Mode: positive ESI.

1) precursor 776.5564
(392.2847, 100.0),(385.2731, 34.6) (C25H37O3+),(758.5430, 13.3),(184.1533, 4.5),(651.6709, 4.4),(652.6672, 4.2),(635.5920, 3.5),(294.3133, 2.6),(508.3807, 1.4)
Call: Ion formula probably C45H79NO7P+. Retention time: 1293 s.

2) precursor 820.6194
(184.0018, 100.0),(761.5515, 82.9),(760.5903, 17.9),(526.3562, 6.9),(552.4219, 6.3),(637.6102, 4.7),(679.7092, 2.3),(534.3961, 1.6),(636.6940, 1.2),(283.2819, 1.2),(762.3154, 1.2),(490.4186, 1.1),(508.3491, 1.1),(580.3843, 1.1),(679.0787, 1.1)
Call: Composition C48H87NO7P+; not identified further. This scan alone may not settle the call. Retention time: 1298 s.

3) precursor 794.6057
(653.5832, 100.0) (C44H77O3+ (loss of C2H8NO4P)),(184.0369, 71.5) (C4H11NO5P+),(735.5561, 51.0) (C43H78NO6P+•),(734.5692, 30.6),(526.3654, 9.7) (C29H53NO5P+),(652.6924, 6.0),(750.5411, 5.3) (C43H77NO7P+ (loss of C3H8)),(751.5801, 2.1),(611.5447, 1.8),(508.3857, 1.7),(610.5748, 1.3),(589.6738, 1.0)
Call: Ion C46H85NO7P+, likely [M+H]+ of C46H84NO7P; structure open. Retention time: 1302 s.

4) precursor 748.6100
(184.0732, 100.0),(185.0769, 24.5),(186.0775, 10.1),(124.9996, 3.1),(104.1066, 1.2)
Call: Ion formula probably C42H85NO7P+. What was isolated is the M+2 isotope of that ion. Retention time: 1305 s.

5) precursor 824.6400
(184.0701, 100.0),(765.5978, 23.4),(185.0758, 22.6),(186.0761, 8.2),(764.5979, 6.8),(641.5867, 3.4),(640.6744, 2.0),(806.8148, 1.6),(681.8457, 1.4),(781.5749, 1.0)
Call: Ion formula probably C48H89NO7P+. What was isolated is the M+2 isotope of that ion. Retention time: 1312 s.

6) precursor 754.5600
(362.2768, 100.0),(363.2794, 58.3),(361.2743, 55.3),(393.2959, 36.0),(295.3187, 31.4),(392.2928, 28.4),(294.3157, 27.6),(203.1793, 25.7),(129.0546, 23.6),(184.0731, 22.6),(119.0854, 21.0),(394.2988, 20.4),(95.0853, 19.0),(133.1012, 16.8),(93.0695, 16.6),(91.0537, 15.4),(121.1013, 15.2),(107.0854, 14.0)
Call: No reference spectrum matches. Formula: undetermined. By mass alone: 133.1012 C10H13+, 129.0546 C6H9O3+, 121.1013 C9H13+, 119.0854 C9H11+, 107.0854 C8H11+, 95.0853 C7H11+, 93.0695 C7H9+, 91.0537 C7H7+. Retention time: 1315 s.

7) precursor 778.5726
(392.2545, 100.0) (C19H39NO5P+),(387.2490, 40.4) (C17H40O7P+),(418.2668, 21.6),(760.5285, 14.1),(637.6320, 6.6),(361.2384, 4.9) (C22H33O4+),(294.2733, 2.4),(510.3375, 2.0),(734.5320, 1.5),(390.2917, 1.3)
Call: Composition C45H81NO7P+; not identified further. Class: Glycerophospholipids. This scan alone may not settle the call. Retention time: 1318 s.

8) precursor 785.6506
(184.0832, 100.0) (C8H12N2O3+•),(725.5739, 19.0) (C42H80NO6P+•),(767.7042, 17.5),(726.5693, 11.4),(601.5999, 3.0),(602.5640, 1.7),(184.9650, 1.5)
Call: Likely the lipid SM 40:2;O2 (C45H89N2O6P, [M+H]+). Retention time: 1321 s.

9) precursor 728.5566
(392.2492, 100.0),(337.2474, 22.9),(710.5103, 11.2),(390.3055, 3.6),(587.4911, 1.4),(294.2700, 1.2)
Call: Ion formula probably C41H79NO7P+. Class: Glycerophospholipids. This scan alone may not settle the call. Retention time: 1326 s.

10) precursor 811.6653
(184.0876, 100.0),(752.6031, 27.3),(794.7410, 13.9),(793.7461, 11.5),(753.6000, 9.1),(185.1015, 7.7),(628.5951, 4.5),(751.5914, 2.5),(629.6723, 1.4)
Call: Ion C47H92N2O6P+, likely [M+H]+ of C47H91N2O6P; structure open. This scan alone may not settle the call. Retention time: 1331 s.

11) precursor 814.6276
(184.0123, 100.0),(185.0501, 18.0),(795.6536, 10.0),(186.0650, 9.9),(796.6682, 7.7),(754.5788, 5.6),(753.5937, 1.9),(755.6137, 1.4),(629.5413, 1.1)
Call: Ion formula probably C46H89NO8P+. This scan alone may not settle the call. Retention time: 1331 s.

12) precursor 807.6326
(624.5681, 100.0),(748.5608, 37.2) (C42H80NNaO6P+ (loss of C3H9N)),(146.9818, 10.4) (C2H5NaO4P+),(807.6347, 3.4) (precursor),(584.5765, 2.6),(602.5864, 2.4)
Call: A weak lead: SM 40:2;O2, C45H89N2O6P, [M+Na]+. Retention time: 1343 s.

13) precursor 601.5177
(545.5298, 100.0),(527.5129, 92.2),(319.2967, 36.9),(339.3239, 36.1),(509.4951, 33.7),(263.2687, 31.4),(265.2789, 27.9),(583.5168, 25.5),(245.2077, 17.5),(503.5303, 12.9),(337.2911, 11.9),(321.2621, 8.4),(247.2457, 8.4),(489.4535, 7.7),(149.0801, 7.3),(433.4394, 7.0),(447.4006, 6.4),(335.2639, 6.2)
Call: Ion formula probably C39H69O4+. Retention time: 1350 s.

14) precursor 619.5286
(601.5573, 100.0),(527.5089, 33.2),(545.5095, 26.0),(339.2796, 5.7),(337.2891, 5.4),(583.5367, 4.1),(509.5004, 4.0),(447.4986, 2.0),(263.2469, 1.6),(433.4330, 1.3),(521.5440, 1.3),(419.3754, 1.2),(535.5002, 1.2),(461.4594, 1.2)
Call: Ion formula probably C39H71O5+. This scan alone may not settle the call. Some main peaks are unassigned, so the spectrum may be mixed. Retention time: 1352 s.

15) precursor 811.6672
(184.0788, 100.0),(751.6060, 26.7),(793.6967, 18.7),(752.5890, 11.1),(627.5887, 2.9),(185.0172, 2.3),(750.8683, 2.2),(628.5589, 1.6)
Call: Ion formula probably C47H92N2O6P+. This scan alone may not settle the call. Some main peaks are unassigned, so the spectrum may be mixed. Retention time: 1354 s.

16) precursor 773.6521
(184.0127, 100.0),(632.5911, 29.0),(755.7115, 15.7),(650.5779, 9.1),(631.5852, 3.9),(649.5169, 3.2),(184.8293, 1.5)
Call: Likely the lipid PE-Cer 42:1;O2 (C44H89N2O6P, [M+H]+). This scan alone may not settle the call. Retention time: 1355 s.

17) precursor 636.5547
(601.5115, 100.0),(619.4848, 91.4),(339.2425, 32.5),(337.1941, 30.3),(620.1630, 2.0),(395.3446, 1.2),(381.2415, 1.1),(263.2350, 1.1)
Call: Ion formula probably C39H74NO5+. Retention time: 1356 s.

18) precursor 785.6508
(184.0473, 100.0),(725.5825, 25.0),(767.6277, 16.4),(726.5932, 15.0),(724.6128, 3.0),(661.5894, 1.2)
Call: Ion formula probably C45H90N2O6P+. This scan alone may not settle the call. Retention time: 1357 s.

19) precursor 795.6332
(612.5684, 100.0),(736.5620, 34.6) (C41H80NNaO6P+ (loss of C3H9N)),(146.9818, 13.2) (C2H5NaO4P+),(572.5767, 2.9),(590.5873, 2.4),(795.6354, 2.2) (precursor),(184.0731, 1.0)
Call: Ion C44H89N2NaO6P+, likely [M+Na]+ of C44H89N2O6P; structure open. Class: Sphingolipids. Retention time: 1365 s.

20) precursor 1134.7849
(1116.7738, 100.0) (C60H110NO17+ (loss of H2O)),(630.6109, 49.6),(954.7280, 16.3),(972.7908, 10.5),(648.6401, 9.0),(1134.7776, 8.9) (precursor),(792.7568, 7.2) (C54H98NO2+),(971.9895, 4.4),(810.6793, 4.2) (C48H92NO8+),(612.7848, 3.8),(264.3024, 2.2),(792.1413, 2.2),(822.6573, 1.6),(969.7965, 1.3)
Call: Ion C60H112NO18+, likely [M+H]+ of C60H111NO18; structure open. Class: Sphingolipids. Retention time: 1366 s.
Ranked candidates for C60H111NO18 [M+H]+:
- CCCCCCCCC=CCCCCCCCCCCCCCC(=O)NC(COC1OC(CO)C(OC2OC(CO)C(OC3OC(CO)C(O)C(O)C3O)C(O)C2O)C(O)C1O)C(O)C=CCCCCCCCCCCCCC 13%
- iGb3Cer d18:1/24:1, CCCCCCCCC=CCCCCCCCCCCCCCC(=O)NC(COC1OC(CO)C(OC2OC(CO)C(O)C(OC3OC(CO)C(O)C(O)C3O)C2O)C(O)C1O)C(O)C=CCCCCCCCCCCCCC 8%
- CCCCCCCCCCCCCCCCCCCCCCCCCCCCCC=CCCC=CC(O)C(COC1OC(CO)C(OC2OC(CO)C(OC3OC(CO)C(O)C(O)C3O)C(O)C2O)C(O)C1O)NC(=O)CCC 5%
- CCCCCCCCCCCCCCCCCCCCCCCCCCCCC=CCCC=CC(O)C(COC1OC(CO)C(OC2OC(CO)C(OC3OC(CO)C(O)C(O)C3O)C(O)C2O)C(O)C1O)NC(=O)CCCC 3%
- something else 71%

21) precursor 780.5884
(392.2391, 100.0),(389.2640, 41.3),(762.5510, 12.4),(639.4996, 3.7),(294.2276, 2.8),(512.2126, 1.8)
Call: Composition C45H83NO7P+; not identified further. This scan alone may not settle the call. Retention time: 1367 s.

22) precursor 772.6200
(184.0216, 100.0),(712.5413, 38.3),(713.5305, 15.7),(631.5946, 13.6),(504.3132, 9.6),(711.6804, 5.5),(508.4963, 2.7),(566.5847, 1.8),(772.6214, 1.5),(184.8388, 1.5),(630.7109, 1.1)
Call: Ion formula probably C44H87NO7P+. This scan alone may not settle the call. Some main peaks are unassigned, so the spectrum may be mixed. Retention time: 1370 s.

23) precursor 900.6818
(184.0153, 100.0) (C7H7NO3P+),(840.5992, 33.9) (C51H85O7P+•),(841.6256, 23.2),(590.4985, 6.3),(839.5598, 5.0),(717.6904, 3.7),(778.5901, 3.4),(882.6547, 2.9),(779.6372, 2.6),(842.7261, 2.5),(603.5712, 2.4),(881.6438, 2.3),(780.5551, 1.6),(572.4805, 1.6),(716.7579, 1.4),(883.6273, 1.4),(544.3764, 1.4),(781.4559, 1.3)
Call: A weak lead: PC O-46:8, C54H94NO7P, [M+H]+. This scan alone may not settle the call. Retention time: 1374 s.

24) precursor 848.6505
(184.0372, 100.0) (C4H11NO5P+),(789.6213, 75.0),(788.6760, 29.6),(526.4037, 15.2) (C30H57NO4P+),(665.7408, 4.3),(562.3831, 3.6),(664.8141, 2.2),(821.7097, 1.7),(311.2822, 1.5),(283.2806, 1.3),(822.7662, 1.2)
Call: Ion C50H91NO7P+, likely [M+H]+ of C50H90NO7P; structure open. This scan alone may not settle the call. Retention time: 1376 s.

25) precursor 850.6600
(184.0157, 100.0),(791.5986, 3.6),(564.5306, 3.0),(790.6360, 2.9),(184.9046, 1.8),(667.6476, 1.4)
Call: Ion formula probably C50H91NO7P+. What was isolated is the M+2 isotope of that ion. Retention time: 1377 s.

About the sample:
Sample origin: Homo sapiens
Acquired on: LTQ Velos ETD
This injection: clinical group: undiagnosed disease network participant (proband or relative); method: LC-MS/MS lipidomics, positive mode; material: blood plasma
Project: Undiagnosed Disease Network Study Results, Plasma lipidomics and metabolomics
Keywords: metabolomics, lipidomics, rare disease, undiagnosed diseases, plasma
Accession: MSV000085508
